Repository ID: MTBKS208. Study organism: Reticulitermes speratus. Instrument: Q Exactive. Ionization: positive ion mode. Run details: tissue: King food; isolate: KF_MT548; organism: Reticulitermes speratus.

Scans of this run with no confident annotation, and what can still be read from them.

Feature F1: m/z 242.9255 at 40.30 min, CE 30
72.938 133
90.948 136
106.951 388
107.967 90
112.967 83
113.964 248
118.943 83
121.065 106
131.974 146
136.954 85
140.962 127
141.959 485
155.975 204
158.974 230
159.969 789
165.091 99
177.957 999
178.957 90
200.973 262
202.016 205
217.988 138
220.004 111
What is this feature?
Likely inorganic or metal-containing ion.

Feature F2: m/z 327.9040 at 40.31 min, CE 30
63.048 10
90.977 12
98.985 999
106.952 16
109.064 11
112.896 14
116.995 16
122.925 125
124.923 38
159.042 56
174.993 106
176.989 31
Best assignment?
Likely inorganic or metal-containing ion.

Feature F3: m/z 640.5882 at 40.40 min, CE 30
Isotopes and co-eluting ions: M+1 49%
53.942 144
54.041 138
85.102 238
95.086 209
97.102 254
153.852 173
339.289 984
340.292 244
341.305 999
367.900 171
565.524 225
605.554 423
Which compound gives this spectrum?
The ion is C39H78NO5+.

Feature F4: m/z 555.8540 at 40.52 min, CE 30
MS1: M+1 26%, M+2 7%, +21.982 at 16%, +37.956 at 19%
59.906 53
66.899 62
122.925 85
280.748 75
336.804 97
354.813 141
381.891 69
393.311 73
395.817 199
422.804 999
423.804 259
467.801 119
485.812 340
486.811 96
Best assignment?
Likely inorganic or metal-containing ion.

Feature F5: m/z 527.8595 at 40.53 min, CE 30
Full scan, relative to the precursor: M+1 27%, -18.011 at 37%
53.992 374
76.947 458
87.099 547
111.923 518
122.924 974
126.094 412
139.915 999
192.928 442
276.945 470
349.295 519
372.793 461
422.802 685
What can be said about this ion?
Likely inorganic or metal-containing ion.

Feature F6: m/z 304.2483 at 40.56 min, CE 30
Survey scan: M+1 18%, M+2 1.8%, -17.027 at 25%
55.055 14
69.071 267 C5H9+
70.074 16
71.050 22
111.117 999 C8H15+
112.121 80
199.170 71 C12H23O2+
200.173 15
What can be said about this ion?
[M+NH4]+ of C16H30O4, probably 2,2,4-Trimethyl-1,3-pentadienol diisobutyrate, CC(C)C(=O)OCC(C)(C)C(OC(=O)C(C)C)C(C)C. Likely class: Carboxylic acids and derivatives.
Structure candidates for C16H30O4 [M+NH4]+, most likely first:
- 2,2,4-Trimethyl-1,3-pentadienol diisobutyrate, CC(C)C(=O)OCC(C)(C)C(OC(=O)C(C)C)C(C)C, p=0.87
- (3-butanoyloxy-2,2,4-trimethylpentyl) butanoate, CCCC(=O)OCC(C)(C)C(OC(=O)CCC)C(C)C, p=0.04
- not listed, p=0.09

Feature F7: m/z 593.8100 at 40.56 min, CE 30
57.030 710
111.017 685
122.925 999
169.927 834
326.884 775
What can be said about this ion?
Likely inorganic or metal-containing ion.

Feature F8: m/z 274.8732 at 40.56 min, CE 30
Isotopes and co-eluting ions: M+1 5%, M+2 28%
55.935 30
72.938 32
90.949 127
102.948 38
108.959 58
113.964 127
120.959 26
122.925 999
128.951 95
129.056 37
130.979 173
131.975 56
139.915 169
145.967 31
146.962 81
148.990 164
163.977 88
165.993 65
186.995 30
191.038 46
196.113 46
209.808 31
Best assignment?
Likely inorganic or metal-containing ion.
